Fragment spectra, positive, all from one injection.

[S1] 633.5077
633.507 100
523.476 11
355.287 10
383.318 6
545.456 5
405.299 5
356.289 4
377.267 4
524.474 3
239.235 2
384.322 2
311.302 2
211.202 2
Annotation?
Composition C37H70NaO6+; not identified further. This scan alone may not settle the call. Observed at 10.5 min.

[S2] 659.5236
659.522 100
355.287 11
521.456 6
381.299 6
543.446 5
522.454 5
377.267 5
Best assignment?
Composition C39H72NaO6+; not identified further. Observed at 10.4 min.

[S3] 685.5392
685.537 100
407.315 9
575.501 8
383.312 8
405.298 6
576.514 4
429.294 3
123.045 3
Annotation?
Ion formula probably C41H74NaO6+. Observed at 11.0 min.
Assigned peaks: m/z 685.537 C41H74NaO6+ precursor; m/z 576.514 C37H68O4+•; m/z 383.312 C21H44NaO4+; m/z 123.045 C7H7O2+

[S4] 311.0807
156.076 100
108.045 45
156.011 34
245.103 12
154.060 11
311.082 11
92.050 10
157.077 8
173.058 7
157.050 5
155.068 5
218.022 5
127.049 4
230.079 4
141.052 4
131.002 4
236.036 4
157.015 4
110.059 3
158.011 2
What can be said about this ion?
[M+H]+ of C12H14N4O4S, probably Sulfadimethoxine, COc1cc(NS(=O)(=O)c2ccc(N)cc2)nc(OC)n1. Class: Benzene and substituted derivatives. (p = 0.78). Observed at 4.4 min.
Assigned peaks: m/z 311.082 C12H15N4O4S+ precursor; m/z 245.103 C12H13N4O2+ (H2O2S lost); m/z 218.022 C6H8N3O4S+ (C6H7N lost); m/z 157.050 C7H9O4+; m/z 156.076 C6H10N3O2+; m/z 156.011 C6H6NO2S+; m/z 154.060 C6H8N3O2+; m/z 108.045 C6H6NO+; m/z 92.050 C6H6N+
Possible structures for C12H14N4O4S [M+H]+ (probability): Sulfadimethoxine, COc1cc(NS(=O)(=O)c2ccc(N)cc2)nc(OC)n1 0.78; sulphamoprine, COc1cc(OC)nc(NS(=O)(=O)c2ccc(N)cc2)n1 0.09; Sulfadoxine, COc1ncnc(NS(=O)(=O)c2ccc(N)cc2)c1OC 0.05; none of these 0.08

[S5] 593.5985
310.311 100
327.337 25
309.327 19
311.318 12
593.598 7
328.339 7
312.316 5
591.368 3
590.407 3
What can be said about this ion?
[M+H]+ of C38H76N2O2; probably CCCCCCCCCCCCCCCCCC(=O)NCCNC(=O)CCCCCCCCCCCCCCCCC or a near isomer. Class: Fatty Acyls. (p = 0.75). Observed at 11.9 min.
Assigned peaks: m/z 593.598 C38H77N2O2+ precursor; m/z 327.337 C20H43N2O+; m/z 310.311 C20H40NO+; m/z 309.327 C20H41N2+
Possible structures for C38H76N2O2 [M+H]+ (probability): CCCCCCCCCCCCCCCCCC(=O)NCCNC(=O)CCCCCCCCCCCCCCCCC 0.75; none of these 0.25

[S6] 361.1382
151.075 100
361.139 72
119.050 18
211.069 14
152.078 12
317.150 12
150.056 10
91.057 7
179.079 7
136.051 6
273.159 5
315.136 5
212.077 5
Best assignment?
Ion C18H21N2O6+, likely [M+H]+ of C18H20N2O6; structure open. Class: Phenols. (p = 0.89). Observed at 2.9 min.
Assigned peaks: m/z 361.139 C18H21N2O6+ precursor; m/z 317.150 C17H21N2O4+ (CO2 lost); m/z 273.159 C16H21N2O2+ (C2O4 lost); m/z 151.075 C9H11O2+; m/z 119.050 C8H7O+
Possible structures for C18H20N2O6 [M+H]+ (probability): betaxanthin, COc1cc(CCNC=CC2=CC(C(=O)O)=NC(C(=O)O)C2)ccc1O 0.48; none of these 0.52

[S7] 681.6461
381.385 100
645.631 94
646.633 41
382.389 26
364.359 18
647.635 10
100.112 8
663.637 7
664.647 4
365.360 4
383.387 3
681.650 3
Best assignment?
Tentatively CCCCCCC(O)CCCCCCCCCCC(=O)NCCCCCCNC(=O)CCCCCCCCCCC(O)CCCCCC or a related isomer (C42H84N2O4, [M+H]+). Class: Fatty Acyls. (p = 0.51). Observed at 9.6 min.
Assigned peaks: m/z 681.650 C42H85N2O4+ precursor; m/z 663.637 C42H83N2O3+ (H2O lost); m/z 645.631 C42H81N2O2+ (2 H2O lost); m/z 381.385 C24H49N2O+; m/z 364.359 C24H46NO+; m/z 100.112 C6H14N+
Possible structures for C42H84N2O4 [M+H]+ (probability): CCCCCCC(O)CCCCCCCCCCC(=O)NCCCCCCNC(=O)CCCCCCCCCCC(O)CCCCCC 0.51; CCCCCCCCC(O)CCCCCCCCC(=O)NCCCCCCNC(=O)CCCCCCCCC(O)CCCCCCCC 0.04; none of these 0.45

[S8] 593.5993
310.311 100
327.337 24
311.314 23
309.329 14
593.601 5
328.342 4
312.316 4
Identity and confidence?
[M+H]+ of C38H76N2O2; probably CCCCCCCCCCCCCCCCCC(=O)NCCNC(=O)CCCCCCCCCCCCCCCCC or a near isomer. Class: Fatty Acyls. (p = 0.75). Observed at 11.9 min.
Assigned peaks: m/z 593.601 C38H77N2O2+ precursor; m/z 327.337 C20H43N2O+; m/z 310.311 C20H40NO+
Possible structures for C38H76N2O2 [M+H]+ (probability): CCCCCCCCCCCCCCCCCC(=O)NCCNC(=O)CCCCCCCCCCCCCCCCC 0.75; none of these 0.25

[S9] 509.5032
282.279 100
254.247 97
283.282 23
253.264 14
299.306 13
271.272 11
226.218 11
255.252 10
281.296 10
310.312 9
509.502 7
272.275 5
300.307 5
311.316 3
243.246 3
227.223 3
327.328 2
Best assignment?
Tentatively N-[2-(tetradecanoylamino)ethyl]hexadecanamide, CCCCCCCCCCCCCCCC(=O)NCCNC(=O)CCCCCCCCCCCCC or a related isomer (C32H64N2O2, [M+H]+). Class: Fatty Acyls. (p = 0.50). Observed at 11.2 min.
Assigned peaks: m/z 509.502 C32H65N2O2+ precursor; m/z 299.306 C18H39N2O+; m/z 282.279 C18H36NO+; m/z 281.296 C18H37N2+; m/z 254.247 C16H32NO+; m/z 253.264 C16H33N2+; m/z 226.218 C14H28NO+
Possible structures for C32H64N2O2 [M+H]+ (probability): N-[2-(tetradecanoylamino)ethyl]hexadecanamide, CCCCCCCCCCCCCCCC(=O)NCCNC(=O)CCCCCCCCCCCCC 0.50; none of these 0.50

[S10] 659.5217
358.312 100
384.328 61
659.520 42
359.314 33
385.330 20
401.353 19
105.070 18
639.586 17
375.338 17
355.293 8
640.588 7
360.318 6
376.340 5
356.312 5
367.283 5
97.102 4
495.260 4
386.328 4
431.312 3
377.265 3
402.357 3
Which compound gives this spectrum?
Composition C39H72NaO6+; not identified further. This scan alone may not settle the call. Much of the strong signal is not assigned to this ion. Observed at 10.5 min.

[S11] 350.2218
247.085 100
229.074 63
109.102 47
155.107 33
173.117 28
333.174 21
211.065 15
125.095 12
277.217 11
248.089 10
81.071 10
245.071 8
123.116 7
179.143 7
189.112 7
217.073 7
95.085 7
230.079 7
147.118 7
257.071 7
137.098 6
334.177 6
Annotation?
By mass alone: 109.102 C8H13+, 95.085 C7H11+. Observed at 5.2 min.

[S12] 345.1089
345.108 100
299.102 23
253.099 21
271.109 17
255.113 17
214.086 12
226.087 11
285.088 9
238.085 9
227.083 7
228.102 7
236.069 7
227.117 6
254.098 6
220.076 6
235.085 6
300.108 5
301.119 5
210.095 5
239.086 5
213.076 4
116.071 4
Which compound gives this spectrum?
Ion formula probably C17H17N2O6+. (p = 0.53). Observed at 0.8 min.
Assigned peaks: m/z 345.108 C17H17N2O6+ precursor; m/z 301.119 C16H17N2O4+ (CO2 lost); m/z 299.102 C16H15N2O4+ (CH2O2 lost); m/z 285.088 C15H13N2O4+ (C2H4O2 lost); m/z 271.109 C15H15N2O3+ (C2H2O3 lost); m/z 255.113 C15H15N2O2+ (C2H2O4 lost); m/z 238.085 C15H12NO2+; m/z 236.069 C15H10NO2+; m/z 235.085 C15H11N2O+; m/z 228.102 C14H14NO2+; m/z 227.117 C14H15N2O+; m/z 226.087 C14H12NO2+; m/z 220.076 C15H10NO+; m/z 214.086 C13H12NO2+; m/z 213.076 C10H13O5+; m/z 116.071 C5H10NO2+

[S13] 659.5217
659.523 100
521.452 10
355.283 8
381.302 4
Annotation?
Ion formula probably C39H72NaO6+. Observed at 10.3 min.
Assigned peaks: m/z 659.523 C39H72NaO6+ precursor; m/z 521.452 C31H62NaO4+

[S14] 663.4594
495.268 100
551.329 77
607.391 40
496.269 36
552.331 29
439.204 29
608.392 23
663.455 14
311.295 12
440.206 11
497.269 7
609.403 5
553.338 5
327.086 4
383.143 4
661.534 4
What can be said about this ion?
[M+H]+ of C42H63O4P, probably Tris(2,4-di-tert-butylphenyl)phosphate, CC(C)(C)c1ccc(OP(=O)(Oc2ccc(C(C)(C)C)cc2C(C)(C)C)Oc2ccc(C(C)(C)C)cc2C(C)(C)C)c(C(C)(C)C)c1. Class: Organic phosphoric acids and derivatives. (p = 0.84). Observed at 11.8 min.
Assigned peaks: m/z 663.455 C42H64O4P+ precursor; m/z 609.403 C38H58O4P+ (C4H6 lost); m/z 607.391 C38H56O4P+ (C4H8 lost); m/z 551.329 C34H48O4P+; m/z 495.268 C30H40O4P+; m/z 439.204 C26H32O4P+
Possible structures for C42H63O4P [M+H]+ (probability): Tris(2,4-di-tert-butylphenyl)phosphate, CC(C)(C)c1ccc(OP(=O)(Oc2ccc(C(C)(C)C)cc2C(C)(C)C)Oc2ccc(C(C)(C)C)cc2C(C)(C)C)c(C(C)(C)C)c1 0.84; none of these 0.16

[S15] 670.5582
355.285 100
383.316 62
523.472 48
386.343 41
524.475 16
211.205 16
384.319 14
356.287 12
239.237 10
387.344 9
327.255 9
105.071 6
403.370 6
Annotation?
Ion C39H76NO7+, likely [M+NH4]+ of C39H72O7; structure open. Class: Glycerolipids. (p = 0.91). Observed at 10.7 min.
Assigned peaks: m/z 523.472 C33H63O4+; m/z 383.316 C23H43O4+; m/z 355.285 C21H39O4+; m/z 239.237 C16H31O+; m/z 211.205 C14H27O+

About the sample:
Source given for the study: food metagenome
MS platform: maXis
Preparation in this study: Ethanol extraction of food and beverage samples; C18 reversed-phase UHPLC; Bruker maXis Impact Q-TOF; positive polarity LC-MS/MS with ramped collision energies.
Run details: extract: ethanol; material: food and beverage; method: C18 RP-UHPLC, Bruker maXis Impact Q-TOF, positive mode LC-MS/MS
Data set: Global Foodomics dataset 3500
Keywords: food
